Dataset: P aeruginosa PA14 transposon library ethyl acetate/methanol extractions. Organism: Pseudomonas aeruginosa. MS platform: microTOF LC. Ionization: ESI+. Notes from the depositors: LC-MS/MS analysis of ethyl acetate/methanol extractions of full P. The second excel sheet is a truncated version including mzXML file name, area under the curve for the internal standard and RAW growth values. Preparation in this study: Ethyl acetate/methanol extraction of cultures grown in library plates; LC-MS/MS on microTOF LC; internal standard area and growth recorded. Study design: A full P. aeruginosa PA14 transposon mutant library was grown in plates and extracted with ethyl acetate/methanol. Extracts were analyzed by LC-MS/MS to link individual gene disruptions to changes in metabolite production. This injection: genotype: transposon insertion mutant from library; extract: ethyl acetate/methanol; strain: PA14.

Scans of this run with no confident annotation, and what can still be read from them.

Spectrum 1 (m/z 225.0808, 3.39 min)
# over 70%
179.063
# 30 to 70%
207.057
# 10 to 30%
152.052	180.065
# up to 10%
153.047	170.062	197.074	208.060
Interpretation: Best ion formula, uncertain: C12H9N4O+. Much of the strong signal is not assigned to this ion.

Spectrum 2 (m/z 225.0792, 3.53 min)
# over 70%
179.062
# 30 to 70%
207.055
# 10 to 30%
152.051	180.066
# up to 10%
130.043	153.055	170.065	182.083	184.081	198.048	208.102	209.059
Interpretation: Best ion formula, uncertain: C12H9N4O+.

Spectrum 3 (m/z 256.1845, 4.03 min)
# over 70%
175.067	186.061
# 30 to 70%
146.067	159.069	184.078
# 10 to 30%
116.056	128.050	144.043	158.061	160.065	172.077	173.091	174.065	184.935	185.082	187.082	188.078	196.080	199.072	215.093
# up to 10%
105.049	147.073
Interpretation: Likely calcium adduct ion: CaC12H28N2O+. A better scan would help confirm this. Estimated probability 0.70.

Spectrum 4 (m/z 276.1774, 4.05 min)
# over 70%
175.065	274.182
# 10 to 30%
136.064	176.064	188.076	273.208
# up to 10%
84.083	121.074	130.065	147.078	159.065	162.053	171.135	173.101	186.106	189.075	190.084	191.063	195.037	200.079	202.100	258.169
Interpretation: Likely calcium adduct ion: CaC16H28O+. Estimated probability 0.73.

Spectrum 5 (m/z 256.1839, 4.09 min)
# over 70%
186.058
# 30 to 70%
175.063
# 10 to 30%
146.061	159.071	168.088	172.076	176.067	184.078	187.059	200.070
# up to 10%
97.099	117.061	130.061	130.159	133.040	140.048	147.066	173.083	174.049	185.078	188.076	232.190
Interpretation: Likely calcium adduct ion: CaC12H28N2O+. A better scan would help confirm this. Estimated probability 0.64.

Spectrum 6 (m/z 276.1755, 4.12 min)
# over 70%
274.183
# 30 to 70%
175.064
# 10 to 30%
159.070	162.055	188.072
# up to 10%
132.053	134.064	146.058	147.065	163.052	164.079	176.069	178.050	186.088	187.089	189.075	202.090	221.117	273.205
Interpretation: Likely calcium adduct ion: CaC16H28O+. Estimated probability 0.73.

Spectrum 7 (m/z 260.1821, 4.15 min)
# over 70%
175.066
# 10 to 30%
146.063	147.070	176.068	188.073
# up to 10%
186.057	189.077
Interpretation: Likely calcium adduct ion: CaC11H28N2O2+. Estimated probability 0.64.

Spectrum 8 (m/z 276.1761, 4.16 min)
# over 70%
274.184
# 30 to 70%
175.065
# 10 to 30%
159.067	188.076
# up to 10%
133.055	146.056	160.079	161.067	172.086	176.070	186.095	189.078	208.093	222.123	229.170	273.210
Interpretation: Likely calcium adduct ion: CaC16H28O+. Estimated probability 0.73.

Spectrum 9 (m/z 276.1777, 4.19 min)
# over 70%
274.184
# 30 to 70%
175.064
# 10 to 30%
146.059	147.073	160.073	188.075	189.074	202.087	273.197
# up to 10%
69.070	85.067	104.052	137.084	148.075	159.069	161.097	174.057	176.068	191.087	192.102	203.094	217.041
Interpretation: Likely calcium adduct ion: CaC16H28O+. Estimated probability 0.73.

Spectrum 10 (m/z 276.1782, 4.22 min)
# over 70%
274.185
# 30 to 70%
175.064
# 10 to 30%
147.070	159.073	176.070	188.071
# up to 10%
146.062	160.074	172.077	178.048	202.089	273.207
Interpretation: Likely calcium adduct ion: CaC16H28O+. Estimated probability 0.73.

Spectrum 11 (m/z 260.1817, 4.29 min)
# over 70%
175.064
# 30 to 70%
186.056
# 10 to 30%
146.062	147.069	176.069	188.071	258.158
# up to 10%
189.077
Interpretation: Likely calcium adduct ion: CaC11H28N2O2+. Estimated probability 0.64.

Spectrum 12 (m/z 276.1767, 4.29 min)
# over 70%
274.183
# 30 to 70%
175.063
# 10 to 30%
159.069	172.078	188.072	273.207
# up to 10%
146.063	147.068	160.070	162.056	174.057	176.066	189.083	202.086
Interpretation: Likely calcium adduct ion: CaC16H28O+. Estimated probability 0.73.

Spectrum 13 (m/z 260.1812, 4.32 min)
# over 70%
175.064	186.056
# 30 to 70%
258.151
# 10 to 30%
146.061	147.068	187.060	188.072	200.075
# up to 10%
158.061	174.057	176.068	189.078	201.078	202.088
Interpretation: Likely calcium adduct ion: CaC11H28N2O2+. Estimated probability 0.64.

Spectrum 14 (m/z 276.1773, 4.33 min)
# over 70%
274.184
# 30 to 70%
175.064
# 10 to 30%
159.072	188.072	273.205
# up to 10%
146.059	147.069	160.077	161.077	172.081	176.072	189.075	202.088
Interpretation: Likely calcium adduct ion: CaC16H28O+. Estimated probability 0.73.

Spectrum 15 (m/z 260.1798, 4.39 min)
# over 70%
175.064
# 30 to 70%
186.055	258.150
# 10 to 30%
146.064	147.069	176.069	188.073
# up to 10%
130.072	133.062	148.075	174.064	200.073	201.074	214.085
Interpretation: Likely calcium adduct ion: CaC11H28N2O2+. Estimated probability 0.64.

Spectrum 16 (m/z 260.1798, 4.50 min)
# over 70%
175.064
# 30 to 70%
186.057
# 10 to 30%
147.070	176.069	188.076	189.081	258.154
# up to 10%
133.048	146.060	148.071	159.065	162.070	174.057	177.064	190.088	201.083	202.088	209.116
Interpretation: Likely calcium adduct ion: CaC11H28N2O2+. Estimated probability 0.64.

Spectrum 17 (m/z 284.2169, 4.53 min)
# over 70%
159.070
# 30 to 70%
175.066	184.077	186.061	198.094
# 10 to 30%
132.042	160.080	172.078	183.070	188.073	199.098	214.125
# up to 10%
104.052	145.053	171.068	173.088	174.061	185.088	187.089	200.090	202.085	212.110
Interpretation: Likely calcium adduct ion: CaC14H32N2O+. Estimated probability 0.83.

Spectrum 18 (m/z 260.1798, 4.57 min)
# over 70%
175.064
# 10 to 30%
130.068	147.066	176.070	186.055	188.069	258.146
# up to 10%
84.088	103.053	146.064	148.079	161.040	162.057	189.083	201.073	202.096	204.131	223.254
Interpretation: Likely calcium adduct ion: CaC11H28N2O2+. Estimated probability 0.64.

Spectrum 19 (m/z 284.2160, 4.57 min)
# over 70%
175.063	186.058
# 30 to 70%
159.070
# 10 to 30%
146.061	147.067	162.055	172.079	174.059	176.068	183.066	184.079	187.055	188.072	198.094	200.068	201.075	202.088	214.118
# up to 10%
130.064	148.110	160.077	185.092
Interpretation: Likely calcium adduct ion: CaC14H32N2O+. A better scan would help confirm this. Estimated probability 0.76.

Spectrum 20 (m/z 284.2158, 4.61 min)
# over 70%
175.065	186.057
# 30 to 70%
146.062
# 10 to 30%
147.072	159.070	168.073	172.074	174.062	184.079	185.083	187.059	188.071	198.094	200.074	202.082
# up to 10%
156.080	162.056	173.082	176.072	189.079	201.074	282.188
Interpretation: Likely calcium adduct ion: CaC14H32N2O+. Estimated probability 0.84.

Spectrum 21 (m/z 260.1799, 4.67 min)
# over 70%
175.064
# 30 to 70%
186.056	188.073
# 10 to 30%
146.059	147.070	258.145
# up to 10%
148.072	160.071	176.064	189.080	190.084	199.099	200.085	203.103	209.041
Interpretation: Likely calcium adduct ion: CaC11H28N2O2+. Estimated probability 0.64.

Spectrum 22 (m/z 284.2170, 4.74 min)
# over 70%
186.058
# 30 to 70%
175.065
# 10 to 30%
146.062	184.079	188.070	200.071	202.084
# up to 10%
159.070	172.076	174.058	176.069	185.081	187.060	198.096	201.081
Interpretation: Likely calcium adduct ion: CaC14H32N2O+. Estimated probability 0.84.
